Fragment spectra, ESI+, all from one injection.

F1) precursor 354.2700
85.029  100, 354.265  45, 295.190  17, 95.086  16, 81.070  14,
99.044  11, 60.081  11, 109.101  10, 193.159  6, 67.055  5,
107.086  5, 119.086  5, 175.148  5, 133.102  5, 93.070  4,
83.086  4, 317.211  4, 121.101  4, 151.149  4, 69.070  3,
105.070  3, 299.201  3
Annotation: Low-mass fragments fit 109.101 C8H13+, 99.044 C5H7O2+, 95.086 C7H11+, 85.029 C4H5O2+, 81.070 C6H9+, 67.055 C5H7+, 60.081 C3H10N+. Often a marker: 85.029 (the acylcarnitine marker); isomers are possible. tR 4.5 min.

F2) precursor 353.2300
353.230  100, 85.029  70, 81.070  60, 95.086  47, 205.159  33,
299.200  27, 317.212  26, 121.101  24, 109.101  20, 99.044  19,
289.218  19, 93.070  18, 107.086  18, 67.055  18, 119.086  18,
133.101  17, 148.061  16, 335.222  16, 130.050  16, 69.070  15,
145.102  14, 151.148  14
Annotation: C18H34NaO5+; most likely C18H34O5 as [M+Na]+. No structure assigned. This scan alone may not settle the call. tR 4.5 min.

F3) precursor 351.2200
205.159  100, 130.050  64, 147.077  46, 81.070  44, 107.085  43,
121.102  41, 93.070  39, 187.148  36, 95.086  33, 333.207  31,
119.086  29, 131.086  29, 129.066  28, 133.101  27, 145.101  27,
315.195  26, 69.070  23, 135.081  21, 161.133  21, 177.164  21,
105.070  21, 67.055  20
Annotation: Low-mass fragments fit 147.077 C5H11N2O3+, 130.050 C5H8NO3+, 121.102 C9H13+, 119.086 C9H11+, 107.085 C8H11+, 95.086 C7H11+, 93.070 C7H9+, 81.070 C6H9+. tR 4.5 min.

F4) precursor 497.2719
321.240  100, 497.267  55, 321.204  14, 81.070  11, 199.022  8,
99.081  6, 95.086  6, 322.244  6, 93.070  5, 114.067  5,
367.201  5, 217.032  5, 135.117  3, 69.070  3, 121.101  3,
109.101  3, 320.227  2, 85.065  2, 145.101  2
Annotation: Mass differences fit C6H8O6 to 321.240. Low-mass fragments fit 99.081 C6H11O+, 95.086 C7H11+, 93.070 C7H9+, 81.070 C6H9+. tR 4.6 min.

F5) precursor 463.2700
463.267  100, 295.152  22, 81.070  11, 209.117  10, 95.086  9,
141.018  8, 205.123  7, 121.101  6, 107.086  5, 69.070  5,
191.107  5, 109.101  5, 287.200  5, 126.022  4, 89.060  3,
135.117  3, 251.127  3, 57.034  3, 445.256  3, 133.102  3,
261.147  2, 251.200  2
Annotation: Low-mass fragments fit 135.117 C10H15+, 121.101 C9H13+, 109.101 C8H13+, 107.086 C8H11+, 95.086 C7H11+, 89.060 C4H9O2+, 81.070 C6H9+, 69.070 C5H9+. tR 4.6 min.

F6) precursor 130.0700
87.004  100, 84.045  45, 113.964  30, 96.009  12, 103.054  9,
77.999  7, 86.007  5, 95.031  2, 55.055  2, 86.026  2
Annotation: No annotation. tR 4.7 min.

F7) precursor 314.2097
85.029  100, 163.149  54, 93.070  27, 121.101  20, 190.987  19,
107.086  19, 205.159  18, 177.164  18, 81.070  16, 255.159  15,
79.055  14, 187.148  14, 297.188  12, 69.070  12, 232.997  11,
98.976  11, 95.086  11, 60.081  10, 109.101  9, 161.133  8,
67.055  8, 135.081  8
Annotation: Low-mass fragments fit 163.149 C12H19+, 121.101 C9H13+, 107.086 C8H11+, 93.070 C7H9+, 85.029 C4H5O2+, 81.070 C6H9+, 79.055 C6H7+, 69.070 C5H9+. Often a marker: 85.029 (the acylcarnitine marker); isomers are possible. tR 4.7 min.

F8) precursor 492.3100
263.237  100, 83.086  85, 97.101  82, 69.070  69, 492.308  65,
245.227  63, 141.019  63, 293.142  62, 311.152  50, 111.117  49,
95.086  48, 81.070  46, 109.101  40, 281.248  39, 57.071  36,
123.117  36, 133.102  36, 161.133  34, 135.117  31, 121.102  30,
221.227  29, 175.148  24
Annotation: Tentative formulas, best first: C31H42NO4+ 0.51. If right, neutral C31H41NO4, [M+H]+. Under C31H42NO4+: fragments: 263.237 C18H31O+, 97.101 C7H13+, 83.086 C6H11+, 69.070 C5H9+. tR 4.7 min.

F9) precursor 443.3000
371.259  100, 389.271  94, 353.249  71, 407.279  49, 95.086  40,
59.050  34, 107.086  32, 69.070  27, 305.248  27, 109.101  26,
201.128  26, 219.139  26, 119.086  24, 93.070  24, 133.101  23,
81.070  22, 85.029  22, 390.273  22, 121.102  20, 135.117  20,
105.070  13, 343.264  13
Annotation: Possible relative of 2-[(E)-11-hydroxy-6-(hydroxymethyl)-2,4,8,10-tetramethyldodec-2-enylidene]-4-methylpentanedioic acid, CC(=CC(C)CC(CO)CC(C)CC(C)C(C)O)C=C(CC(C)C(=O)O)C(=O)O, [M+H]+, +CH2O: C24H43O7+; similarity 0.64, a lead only. Tentative formulas, best first: C24H43O7+ 0.76. If right, neutral C24H42O7, [M+H]+. Under C24H43O7+: main product ions: 389.271 C24H37O4+, 371.259 C24H35O3+. Mass differences fit 2 H2O to 407.279. tR 4.8 min.

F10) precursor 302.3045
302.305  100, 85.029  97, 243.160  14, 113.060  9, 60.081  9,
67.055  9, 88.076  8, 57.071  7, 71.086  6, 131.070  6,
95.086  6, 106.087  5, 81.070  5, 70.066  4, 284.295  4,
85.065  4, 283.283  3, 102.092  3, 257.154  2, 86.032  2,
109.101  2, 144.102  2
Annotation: C18H40NO2+; most likely C18H36O2 as [M+NH4]+. No structure assigned. tR 5.0 min.

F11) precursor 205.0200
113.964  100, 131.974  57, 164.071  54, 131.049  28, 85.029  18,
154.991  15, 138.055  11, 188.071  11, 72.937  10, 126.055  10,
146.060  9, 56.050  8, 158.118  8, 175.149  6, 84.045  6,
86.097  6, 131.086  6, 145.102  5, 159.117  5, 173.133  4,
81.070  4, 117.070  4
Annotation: Likely inorganic or metal-containing ion. This scan alone may not settle the call. tR 5.2 min.

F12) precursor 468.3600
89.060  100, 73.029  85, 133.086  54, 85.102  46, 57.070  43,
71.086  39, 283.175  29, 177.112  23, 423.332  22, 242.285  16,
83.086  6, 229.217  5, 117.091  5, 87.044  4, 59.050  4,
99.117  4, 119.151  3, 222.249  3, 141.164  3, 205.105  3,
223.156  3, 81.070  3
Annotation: Low-mass fragments fit 133.086 C6H13O3+, 117.091 C6H13O2+, 89.060 C4H9O2+, 85.102 C6H13+, 83.086 C6H11+, 73.029 C3H5O2+, 71.086 C5H11+, 57.070 C4H9+. Often a marker: 133.086 (polyethylene glycol unit), 89.060 (polyethylene glycol unit); isomers are possible. tR 5.4 min.

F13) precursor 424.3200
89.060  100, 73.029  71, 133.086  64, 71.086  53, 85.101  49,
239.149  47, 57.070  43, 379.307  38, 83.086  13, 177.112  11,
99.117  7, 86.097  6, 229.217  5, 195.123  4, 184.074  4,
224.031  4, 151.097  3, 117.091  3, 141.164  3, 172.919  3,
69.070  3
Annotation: Low-mass fragments fit 133.086 C6H13O3+, 99.117 C7H15+, 89.060 C4H9O2+, 85.101 C6H13+, 83.086 C6H11+, 73.029 C3H5O2+, 71.086 C5H11+, 57.070 C4H9+. Often a marker: 133.086 (polyethylene glycol unit), 89.060 (polyethylene glycol unit); isomers are possible. tR 5.4 min.

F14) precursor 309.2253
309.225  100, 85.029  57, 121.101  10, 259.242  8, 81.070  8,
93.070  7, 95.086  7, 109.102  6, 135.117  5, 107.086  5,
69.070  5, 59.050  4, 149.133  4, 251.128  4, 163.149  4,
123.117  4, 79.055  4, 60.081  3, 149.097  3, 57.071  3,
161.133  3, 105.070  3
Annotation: Low-mass fragments fit 135.117 C10H15+, 121.101 C9H13+, 109.102 C8H13+, 107.086 C8H11+, 95.086 C7H11+, 93.070 C7H9+, 85.029 C4H5O2+, 81.070 C6H9+. Often a marker: 85.029 (the acylcarnitine marker); isomers are possible. tR 5.5 min.

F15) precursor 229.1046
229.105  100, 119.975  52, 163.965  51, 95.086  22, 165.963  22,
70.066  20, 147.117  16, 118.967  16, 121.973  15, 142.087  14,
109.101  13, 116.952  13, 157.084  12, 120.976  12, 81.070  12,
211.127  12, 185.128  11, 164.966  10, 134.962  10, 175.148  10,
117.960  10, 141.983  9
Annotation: Low-mass fragments fit 70.066 C4H8N+. Often a marker: 70.066 (proline immonium); isomers are possible. tR 5.8 min.

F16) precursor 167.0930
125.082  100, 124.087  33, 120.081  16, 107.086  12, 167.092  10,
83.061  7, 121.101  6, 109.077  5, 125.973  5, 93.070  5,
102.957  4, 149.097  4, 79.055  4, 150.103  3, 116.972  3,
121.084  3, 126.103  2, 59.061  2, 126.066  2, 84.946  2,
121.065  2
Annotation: Fragments: 125.082 C5H9N4+, 124.087 C6H10N3+, 109.077 C6H9N2+, 83.061 C4H7N2+. Best ion formula, uncertain: C7H11N4O+. tR 5.9 min.
Candidates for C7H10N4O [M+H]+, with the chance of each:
  CC(=O)Nc1nc(C)nc(C)n1 (in silico) 13%
  CC(=O)Nc1ncc(C)c(N)n1 (in silico) 3%
  not listed 84%

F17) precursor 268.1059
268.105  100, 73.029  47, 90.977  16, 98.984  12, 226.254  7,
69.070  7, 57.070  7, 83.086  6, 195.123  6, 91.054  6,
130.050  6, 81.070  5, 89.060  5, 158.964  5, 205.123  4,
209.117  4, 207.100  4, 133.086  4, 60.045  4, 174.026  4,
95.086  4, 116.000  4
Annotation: Low-mass fragments fit 130.050 C5H8NO3+, 91.054 C7H7+, 89.060 C4H9O2+, 83.086 C6H11+, 81.070 C6H9+, 73.029 C3H5O2+, 69.070 C5H9+, 57.070 C4H9+. tR 6.0 min.

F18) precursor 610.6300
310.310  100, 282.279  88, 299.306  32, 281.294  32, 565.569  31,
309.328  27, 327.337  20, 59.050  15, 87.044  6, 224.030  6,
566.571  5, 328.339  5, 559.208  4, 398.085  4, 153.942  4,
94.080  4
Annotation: Low-mass fragments fit 87.044 C4H7O2+, 59.050 C3H7O+. tR 6.4 min.

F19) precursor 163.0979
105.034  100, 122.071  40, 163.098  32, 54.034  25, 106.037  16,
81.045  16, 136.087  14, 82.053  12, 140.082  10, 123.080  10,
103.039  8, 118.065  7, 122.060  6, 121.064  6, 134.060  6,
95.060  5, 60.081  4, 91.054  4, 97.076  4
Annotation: Fragment formulas: 122.071 C6H8N3+, 81.045 C4H5N2+, 54.034 C3H4N+. Ion formula C8H11N4+; adduct and structure open. tR 6.8 min.

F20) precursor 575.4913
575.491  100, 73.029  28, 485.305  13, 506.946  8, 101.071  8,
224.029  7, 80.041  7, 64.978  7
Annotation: Best ion formula, uncertain: C34H68KN2O2+. This ion alone may not settle the call. tR 7.0 min.

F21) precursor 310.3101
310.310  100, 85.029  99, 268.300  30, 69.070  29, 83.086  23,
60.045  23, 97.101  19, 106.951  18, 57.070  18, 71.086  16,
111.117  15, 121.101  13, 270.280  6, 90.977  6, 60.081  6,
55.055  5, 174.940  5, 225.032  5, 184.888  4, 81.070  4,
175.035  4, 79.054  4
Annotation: Peaks explained: 268.300 C18H38N+, 97.101 C7H13+, 83.086 C6H11+, 69.070 C5H9+, 60.045 C2H6NO+, 57.070 C4H9+. Best ion formula, uncertain: C20H40NO+. May be an in-source fragment. tR 7.2 min.

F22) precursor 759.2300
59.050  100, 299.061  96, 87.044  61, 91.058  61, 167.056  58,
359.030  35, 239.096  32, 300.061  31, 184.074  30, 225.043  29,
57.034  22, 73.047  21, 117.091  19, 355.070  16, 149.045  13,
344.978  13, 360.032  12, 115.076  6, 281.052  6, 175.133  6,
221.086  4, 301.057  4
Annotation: Low-mass fragments fit 115.076 C6H11O2+, 87.044 C4H7O2+, 59.050 C3H7O+, 57.034 C3H5O+. tR 7.6 min.

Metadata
Sample origin: Homo sapiens
Acquired on: Q Exactive
Run details: clinical group: healthy; method: C18 positive ESI, Q Exactive; extract: methanol; material: urine
Study: Amerindians UrbanizationGradient
Tags: feces, urine, skin, urban
